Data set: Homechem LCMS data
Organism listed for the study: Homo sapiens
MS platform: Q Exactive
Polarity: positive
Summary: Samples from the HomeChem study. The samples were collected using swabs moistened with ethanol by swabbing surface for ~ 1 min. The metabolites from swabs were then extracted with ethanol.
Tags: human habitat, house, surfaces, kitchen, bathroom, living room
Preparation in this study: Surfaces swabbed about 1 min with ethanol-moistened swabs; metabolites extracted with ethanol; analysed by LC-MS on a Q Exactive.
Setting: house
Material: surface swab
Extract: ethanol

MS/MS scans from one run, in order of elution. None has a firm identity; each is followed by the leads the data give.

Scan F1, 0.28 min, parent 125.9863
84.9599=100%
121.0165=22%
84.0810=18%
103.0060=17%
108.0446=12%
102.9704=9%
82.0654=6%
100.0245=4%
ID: Not annotated.

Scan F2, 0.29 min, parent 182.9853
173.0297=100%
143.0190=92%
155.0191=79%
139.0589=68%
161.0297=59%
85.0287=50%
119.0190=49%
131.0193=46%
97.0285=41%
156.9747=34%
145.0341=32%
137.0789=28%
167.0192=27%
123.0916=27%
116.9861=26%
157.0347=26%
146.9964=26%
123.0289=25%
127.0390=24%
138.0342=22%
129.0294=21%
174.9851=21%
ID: Reads as inorganic or metal-containing ion. A better scan would help confirm this. Confidence 0.78.

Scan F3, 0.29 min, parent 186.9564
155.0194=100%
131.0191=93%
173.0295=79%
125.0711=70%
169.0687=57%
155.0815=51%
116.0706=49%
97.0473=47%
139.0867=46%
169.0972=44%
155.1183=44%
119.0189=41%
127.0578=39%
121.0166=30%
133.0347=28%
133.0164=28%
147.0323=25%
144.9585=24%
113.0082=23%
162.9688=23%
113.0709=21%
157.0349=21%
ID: Unknown.
